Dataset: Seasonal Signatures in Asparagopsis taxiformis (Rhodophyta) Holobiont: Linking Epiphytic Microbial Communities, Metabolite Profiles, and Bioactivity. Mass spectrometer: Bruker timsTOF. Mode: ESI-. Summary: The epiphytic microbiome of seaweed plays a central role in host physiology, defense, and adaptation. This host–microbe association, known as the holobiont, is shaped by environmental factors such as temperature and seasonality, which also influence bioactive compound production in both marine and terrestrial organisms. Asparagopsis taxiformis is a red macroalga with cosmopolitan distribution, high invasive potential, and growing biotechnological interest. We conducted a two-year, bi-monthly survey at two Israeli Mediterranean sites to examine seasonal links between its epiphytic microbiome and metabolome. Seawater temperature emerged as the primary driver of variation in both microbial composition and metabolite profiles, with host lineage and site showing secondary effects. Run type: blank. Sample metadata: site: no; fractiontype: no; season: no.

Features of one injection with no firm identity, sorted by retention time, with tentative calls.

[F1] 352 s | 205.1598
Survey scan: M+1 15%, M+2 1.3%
[114.852 | 5 / 189.128 | 19 (C13H17O-) / 190.132 | 7 / 205.160 | 999 (C14H21O- (precursor))]
Annotation: [M-H]- of C14H22O; a weak lead is 2,4-di-tert-Butylphenol, CC(C)(C)c1ccc(O)c(C(C)(C)C)c1 or something close to it.
Ranked candidates for C14H22O [M-H]-: 2,4-di-tert-Butylphenol, CC(C)(C)c1ccc(O)c(C(C)(C)C)c1: 0.47; 2,6-Di-tert-butylphenol, CC(C)(C)c1cccc(C(C)(C)C)c1O: 0.31; 2,5-Di-tert-butylphenol, CC(C)(C)c1ccc(C(C)(C)C)c(O)c1: 0.10; other: 0.12

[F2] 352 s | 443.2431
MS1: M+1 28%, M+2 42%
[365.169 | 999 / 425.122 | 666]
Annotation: Ion formula probably C20H40ClO8-. Another ion of the same compound would help confirm this. Some main peaks are unassigned, so the spectrum may be mixed.

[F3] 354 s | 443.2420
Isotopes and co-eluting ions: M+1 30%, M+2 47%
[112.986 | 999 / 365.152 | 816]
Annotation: Ion formula probably C20H40ClO8-. Another ion of the same compound would help confirm this. Some main peaks are unassigned, so the spectrum may be mixed.

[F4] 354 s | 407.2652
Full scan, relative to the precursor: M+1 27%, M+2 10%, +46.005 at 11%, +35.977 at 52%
[152.968 | 73 (C2HO8-) / 389.255 | 999 (C20H37O7-) / 390.202 | 45 / 390.255 | 250 / 391.230 | 42 / 391.251 | 72 / 391.265 | 45 / 407.266 | 492 (C20H39O8- (precursor))]
Annotation: Ion formula probably C20H39O8-. This scan alone may not settle the call.

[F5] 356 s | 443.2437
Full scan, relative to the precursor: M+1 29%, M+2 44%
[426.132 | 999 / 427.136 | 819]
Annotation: Ion formula probably C20H40ClO8-. Another ion of the same compound would help confirm this. Some main peaks are unassigned, so the spectrum may be mixed.

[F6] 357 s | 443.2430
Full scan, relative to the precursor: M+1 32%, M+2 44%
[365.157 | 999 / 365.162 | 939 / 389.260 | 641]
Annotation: Ion formula probably C20H40ClO8-. Another ion of the same compound would help confirm this. Some main peaks are unassigned, so the spectrum may be mixed.

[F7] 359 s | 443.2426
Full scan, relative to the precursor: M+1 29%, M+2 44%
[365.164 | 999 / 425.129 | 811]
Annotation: Ion formula probably C20H40ClO8-. Another ion of the same compound would help confirm this. Some main peaks are unassigned, so the spectrum may be mixed.

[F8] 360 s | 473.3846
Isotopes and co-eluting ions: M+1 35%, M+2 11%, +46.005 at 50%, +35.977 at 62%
[387.275 | 184 (C21H39O6-) / 389.254 | 84 / 473.384 | 999 (C27H53O6- (precursor))]
Annotation: Ion formula probably C27H53O6-. Another ion of the same compound would help confirm this.
